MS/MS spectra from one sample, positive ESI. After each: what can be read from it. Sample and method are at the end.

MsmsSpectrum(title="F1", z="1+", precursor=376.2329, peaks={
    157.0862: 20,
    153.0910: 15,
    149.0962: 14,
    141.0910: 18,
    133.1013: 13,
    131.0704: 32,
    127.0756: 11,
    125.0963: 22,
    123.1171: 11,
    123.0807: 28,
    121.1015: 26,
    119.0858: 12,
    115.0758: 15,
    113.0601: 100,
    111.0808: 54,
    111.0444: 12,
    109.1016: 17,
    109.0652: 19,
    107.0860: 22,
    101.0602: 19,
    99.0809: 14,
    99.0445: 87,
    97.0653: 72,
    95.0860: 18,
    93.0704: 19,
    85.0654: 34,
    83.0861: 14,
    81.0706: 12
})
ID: C18H34NO7+; most likely C18H30O7 as [M+NH4]+. No structure assigned. tR 477 s.

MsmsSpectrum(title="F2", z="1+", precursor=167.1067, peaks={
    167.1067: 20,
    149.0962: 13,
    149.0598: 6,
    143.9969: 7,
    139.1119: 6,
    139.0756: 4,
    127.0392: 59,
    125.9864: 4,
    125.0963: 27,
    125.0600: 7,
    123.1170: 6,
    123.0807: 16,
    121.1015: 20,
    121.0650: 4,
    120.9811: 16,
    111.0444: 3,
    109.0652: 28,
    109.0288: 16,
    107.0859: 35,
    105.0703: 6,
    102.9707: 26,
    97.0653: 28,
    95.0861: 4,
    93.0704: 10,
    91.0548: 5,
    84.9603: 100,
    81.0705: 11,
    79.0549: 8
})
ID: Losses from the precursor: H2O to 149.0962, C2H2O to 125.0963, C2H4O2 to 107.0859. C10H15O2+; most likely C10H14O2 as [M+H]+. No structure assigned. tR 455 s.

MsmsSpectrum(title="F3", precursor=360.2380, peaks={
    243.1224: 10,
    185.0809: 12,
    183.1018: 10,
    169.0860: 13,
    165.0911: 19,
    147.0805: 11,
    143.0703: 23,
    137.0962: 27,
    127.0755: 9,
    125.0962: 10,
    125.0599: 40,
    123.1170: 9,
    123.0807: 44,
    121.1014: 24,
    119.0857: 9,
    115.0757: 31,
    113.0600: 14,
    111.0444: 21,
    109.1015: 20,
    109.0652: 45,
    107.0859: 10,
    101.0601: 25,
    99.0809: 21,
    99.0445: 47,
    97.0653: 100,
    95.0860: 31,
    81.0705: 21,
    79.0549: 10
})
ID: C18H34NO6+; most likely C18H30O6 as [M+NH4]+. No structure assigned. tR 475 s.

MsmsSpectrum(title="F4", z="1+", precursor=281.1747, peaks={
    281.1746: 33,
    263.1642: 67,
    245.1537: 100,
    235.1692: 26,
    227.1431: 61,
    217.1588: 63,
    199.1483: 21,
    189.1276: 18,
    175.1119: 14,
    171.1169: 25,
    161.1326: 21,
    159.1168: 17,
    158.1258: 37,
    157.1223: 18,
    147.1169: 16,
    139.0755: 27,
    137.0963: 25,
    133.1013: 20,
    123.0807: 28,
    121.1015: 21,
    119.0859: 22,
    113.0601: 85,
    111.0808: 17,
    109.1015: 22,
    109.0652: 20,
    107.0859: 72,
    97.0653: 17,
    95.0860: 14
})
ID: Losses from the precursor: H2O to 263.1642, 2 H2O to 245.1537, 3 H2O to 227.1431, CH2O2 + H2O to 217.1588. C16H25O4+; most likely C16H24O4 as [M+H]+. No structure assigned. tR 484 s.
Ranked candidates for C16H24O4 [M+H]+: CC1CCCC=CC2CC(O)CC2C(O)C=CC(=O)O1, p=13%; other, p=87%

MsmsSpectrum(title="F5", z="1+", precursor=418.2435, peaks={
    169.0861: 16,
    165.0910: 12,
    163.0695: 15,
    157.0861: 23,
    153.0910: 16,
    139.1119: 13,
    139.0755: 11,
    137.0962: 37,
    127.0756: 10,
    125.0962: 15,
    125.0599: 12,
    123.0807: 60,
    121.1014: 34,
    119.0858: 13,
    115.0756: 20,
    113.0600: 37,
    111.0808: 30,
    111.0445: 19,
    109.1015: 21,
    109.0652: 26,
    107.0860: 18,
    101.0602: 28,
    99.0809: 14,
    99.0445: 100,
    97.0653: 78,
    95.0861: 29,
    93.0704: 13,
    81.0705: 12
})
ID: Assigned ions: 113.0600 C6H9O2+, 99.0445 C5H7O2+, 97.0653 C6H9O+. Tentative composition C20H36NO8+. tR 447 s.

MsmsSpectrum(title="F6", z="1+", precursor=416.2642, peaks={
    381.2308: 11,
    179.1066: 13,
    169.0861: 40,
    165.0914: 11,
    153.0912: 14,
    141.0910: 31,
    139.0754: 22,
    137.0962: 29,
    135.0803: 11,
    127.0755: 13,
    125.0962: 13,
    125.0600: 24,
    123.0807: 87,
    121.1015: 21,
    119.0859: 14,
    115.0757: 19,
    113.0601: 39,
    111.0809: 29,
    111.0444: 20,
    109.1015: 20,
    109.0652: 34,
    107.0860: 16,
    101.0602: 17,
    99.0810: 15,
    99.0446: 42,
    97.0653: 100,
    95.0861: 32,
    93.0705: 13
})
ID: C21H38NO7+; most likely C21H34O7 as [M+NH4]+. No structure assigned. tR 471 s.

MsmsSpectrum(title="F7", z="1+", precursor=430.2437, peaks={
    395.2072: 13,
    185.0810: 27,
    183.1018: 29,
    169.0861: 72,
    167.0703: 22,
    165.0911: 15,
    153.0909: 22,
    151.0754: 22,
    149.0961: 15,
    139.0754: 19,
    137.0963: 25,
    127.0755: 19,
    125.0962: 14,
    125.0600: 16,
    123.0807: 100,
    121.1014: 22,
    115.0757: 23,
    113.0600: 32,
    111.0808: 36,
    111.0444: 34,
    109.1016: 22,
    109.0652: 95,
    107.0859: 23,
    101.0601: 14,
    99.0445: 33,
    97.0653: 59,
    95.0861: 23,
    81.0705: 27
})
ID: Losses from the precursor: H2O + NH3 to 395.2072. C21H36NO8+; most likely C21H32O8 as [M+NH4]+. No structure assigned. tR 479 s.

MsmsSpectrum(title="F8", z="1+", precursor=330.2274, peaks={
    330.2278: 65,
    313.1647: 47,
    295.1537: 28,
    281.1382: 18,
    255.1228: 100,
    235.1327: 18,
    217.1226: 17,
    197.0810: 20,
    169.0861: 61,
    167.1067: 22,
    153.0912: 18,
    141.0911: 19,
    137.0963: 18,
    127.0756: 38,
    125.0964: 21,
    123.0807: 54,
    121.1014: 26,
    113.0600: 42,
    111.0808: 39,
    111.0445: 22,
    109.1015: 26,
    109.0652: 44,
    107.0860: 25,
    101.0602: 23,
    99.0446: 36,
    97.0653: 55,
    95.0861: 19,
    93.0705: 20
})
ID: C17H32NO5+; most likely C17H28O5 as [M+NH4]+. No structure assigned. tR 455 s.

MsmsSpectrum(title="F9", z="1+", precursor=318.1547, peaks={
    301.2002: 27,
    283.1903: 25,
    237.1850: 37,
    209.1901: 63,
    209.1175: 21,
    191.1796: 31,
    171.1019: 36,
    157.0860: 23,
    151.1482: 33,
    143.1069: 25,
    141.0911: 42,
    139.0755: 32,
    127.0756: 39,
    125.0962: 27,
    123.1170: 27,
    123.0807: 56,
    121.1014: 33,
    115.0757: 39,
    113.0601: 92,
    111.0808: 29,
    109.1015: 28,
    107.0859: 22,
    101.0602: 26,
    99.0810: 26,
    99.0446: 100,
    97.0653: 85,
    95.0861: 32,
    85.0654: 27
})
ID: Losses from the precursor: C8H13NO5 to 115.0757. C14H24NO7+; most likely C14H20O7 as [M+NH4]+. No structure assigned. tR 473 s.
Ranked candidates for C14H20O7 [M+NH4]+: Salidroside, OCC1OC(OCCc2ccc(O)cc2)C(O)C(O)C1O, p=12%; other, p=88%

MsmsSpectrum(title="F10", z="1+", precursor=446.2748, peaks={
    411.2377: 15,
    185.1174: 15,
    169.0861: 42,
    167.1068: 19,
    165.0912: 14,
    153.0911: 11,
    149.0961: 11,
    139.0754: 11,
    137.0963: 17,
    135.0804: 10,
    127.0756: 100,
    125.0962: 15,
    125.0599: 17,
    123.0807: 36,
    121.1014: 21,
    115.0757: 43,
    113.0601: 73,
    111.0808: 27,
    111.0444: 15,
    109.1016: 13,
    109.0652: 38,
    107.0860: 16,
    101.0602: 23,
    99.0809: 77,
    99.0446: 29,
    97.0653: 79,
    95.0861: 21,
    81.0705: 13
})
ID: Peaks explained: 127.0756 C7H11O2+, 113.0601 C6H9O2+, 99.0809 C6H11O+, 97.0653 C6H9O+. C22H40NO8+; most likely C22H36O8 as [M+NH4]+. No structure assigned. tR 435 s.

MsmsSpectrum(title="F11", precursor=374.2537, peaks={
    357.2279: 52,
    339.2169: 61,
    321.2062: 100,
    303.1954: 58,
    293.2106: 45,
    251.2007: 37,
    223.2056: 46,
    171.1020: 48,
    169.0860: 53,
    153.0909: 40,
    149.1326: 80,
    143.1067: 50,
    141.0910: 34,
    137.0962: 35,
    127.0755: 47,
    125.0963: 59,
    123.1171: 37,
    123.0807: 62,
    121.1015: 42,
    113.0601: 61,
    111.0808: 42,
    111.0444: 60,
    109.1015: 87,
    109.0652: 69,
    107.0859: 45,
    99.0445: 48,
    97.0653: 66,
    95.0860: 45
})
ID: Losses from the precursor: NH3 to 357.2279, H2O + NH3 to 339.2169. C19H36NO6+; most likely C19H32O6 as [M+NH4]+. No structure assigned. tR 475 s.

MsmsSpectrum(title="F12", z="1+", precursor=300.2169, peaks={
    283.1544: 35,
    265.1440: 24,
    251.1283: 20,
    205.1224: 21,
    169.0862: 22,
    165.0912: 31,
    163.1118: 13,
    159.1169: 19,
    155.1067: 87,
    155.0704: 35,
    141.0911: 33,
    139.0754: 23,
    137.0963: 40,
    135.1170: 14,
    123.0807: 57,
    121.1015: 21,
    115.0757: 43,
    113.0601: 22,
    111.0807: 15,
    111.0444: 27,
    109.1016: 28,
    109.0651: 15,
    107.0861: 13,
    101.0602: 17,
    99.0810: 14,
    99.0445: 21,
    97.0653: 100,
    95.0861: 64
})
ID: C16H30NO4+; most likely C16H26O4 as [M+NH4]+. No structure assigned. tR 490 s.

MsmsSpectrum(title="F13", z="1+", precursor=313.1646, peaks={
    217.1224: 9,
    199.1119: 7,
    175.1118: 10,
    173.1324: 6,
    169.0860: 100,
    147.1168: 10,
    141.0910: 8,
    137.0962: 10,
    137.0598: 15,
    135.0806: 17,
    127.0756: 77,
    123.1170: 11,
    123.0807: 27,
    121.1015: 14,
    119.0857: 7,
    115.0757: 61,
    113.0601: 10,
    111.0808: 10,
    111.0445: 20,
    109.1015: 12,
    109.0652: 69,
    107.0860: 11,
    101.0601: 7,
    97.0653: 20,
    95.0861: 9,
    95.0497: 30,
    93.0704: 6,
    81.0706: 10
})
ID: C16H25O6+; most likely C16H24O6 as [M+H]+. No structure assigned. tR 467 s.

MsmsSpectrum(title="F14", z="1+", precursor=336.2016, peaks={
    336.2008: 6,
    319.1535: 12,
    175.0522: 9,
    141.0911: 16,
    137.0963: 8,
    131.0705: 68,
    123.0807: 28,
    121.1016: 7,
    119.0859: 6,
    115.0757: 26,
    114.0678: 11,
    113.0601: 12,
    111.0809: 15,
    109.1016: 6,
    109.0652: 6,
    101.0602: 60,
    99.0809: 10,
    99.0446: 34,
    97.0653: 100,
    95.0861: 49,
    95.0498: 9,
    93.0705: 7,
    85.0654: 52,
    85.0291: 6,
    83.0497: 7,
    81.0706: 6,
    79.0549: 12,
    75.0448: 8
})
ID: C15H30NO7+; most likely C15H26O7 as [M+NH4]+. No structure assigned. tR 443 s.

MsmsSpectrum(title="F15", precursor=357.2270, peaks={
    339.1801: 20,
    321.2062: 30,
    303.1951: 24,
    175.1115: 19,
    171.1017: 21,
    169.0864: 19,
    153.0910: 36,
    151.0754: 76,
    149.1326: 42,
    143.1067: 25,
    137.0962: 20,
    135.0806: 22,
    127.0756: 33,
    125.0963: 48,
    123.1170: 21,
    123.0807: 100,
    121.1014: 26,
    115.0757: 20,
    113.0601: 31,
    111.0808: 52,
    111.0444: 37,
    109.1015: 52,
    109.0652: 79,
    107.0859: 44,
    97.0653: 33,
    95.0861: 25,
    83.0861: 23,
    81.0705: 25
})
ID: Losses from the precursor: 2 H2O to 321.2062. Tentative composition C19H33O6+. tR 476 s.
Ranked candidates for C19H32O6 [M+H]+: Octalactin A, CC(C)C(O)CC1OC1(C)C(=O)C(C)C1CCC(C)C(O)CC(=O)O1, p=20%; other, p=80%

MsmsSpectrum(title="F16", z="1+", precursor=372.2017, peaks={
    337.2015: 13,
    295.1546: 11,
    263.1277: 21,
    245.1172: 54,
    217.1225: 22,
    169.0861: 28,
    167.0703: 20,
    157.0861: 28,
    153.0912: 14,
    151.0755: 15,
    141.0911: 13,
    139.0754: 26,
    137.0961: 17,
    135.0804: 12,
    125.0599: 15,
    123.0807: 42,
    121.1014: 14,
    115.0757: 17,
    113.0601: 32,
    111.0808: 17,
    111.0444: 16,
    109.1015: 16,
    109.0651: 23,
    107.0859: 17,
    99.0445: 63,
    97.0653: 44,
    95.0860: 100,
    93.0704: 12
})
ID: Main product ions: 245.1172 C15H17O3+, 99.0445 C5H7O2+, 95.0860 C7H11+. Tentative composition C18H30NO7+. tR 488 s.

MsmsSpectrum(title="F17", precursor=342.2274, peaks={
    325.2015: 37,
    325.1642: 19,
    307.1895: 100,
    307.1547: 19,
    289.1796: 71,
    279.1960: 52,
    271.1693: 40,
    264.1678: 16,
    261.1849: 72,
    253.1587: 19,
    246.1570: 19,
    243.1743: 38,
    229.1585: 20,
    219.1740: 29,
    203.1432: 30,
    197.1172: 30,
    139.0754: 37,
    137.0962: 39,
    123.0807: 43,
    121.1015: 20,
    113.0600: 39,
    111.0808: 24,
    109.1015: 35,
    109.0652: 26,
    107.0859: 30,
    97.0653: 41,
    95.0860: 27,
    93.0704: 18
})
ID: Losses from the precursor: NH3 to 325.2015. Tentative composition C18H32NO5+. tR 486 s.

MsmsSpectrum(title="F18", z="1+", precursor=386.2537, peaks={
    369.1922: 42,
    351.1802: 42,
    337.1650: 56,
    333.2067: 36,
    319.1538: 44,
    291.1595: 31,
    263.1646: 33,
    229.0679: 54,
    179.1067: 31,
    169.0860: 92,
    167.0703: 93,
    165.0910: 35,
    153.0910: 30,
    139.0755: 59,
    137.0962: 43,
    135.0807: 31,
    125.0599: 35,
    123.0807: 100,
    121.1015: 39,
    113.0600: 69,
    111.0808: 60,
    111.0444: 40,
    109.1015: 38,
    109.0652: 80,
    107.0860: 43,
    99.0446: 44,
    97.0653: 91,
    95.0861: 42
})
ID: Assigned ions: 169.0860 C9H13O3+, 167.0703 C9H11O3+, 109.0652 C7H9O+, 97.0653 C6H9O+. Tentative composition C20H36NO6+. tR 486 s.

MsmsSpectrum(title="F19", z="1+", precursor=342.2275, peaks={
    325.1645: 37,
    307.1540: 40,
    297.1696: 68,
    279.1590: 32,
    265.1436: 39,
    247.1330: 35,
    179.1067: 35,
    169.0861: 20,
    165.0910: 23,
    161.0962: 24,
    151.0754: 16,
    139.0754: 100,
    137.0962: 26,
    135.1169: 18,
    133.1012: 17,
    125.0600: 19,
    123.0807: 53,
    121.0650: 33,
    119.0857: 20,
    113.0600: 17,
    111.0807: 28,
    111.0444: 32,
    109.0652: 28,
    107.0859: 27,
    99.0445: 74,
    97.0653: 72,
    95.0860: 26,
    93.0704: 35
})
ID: Losses from the precursor: C2H7N to 297.1696. Tentative composition C18H32NO5+. tR 440 s.
Ranked candidates for C18H28O5 [M+NH4]+: Hymeglusin, CC(=CC(=O)O)C=C(C)CC(C)CCCCC1OC(=O)C1CO, p=17%; other, p=83%

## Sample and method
Source given for the study: environmental samples
Mass spectrometer: Q Exactive
Preparation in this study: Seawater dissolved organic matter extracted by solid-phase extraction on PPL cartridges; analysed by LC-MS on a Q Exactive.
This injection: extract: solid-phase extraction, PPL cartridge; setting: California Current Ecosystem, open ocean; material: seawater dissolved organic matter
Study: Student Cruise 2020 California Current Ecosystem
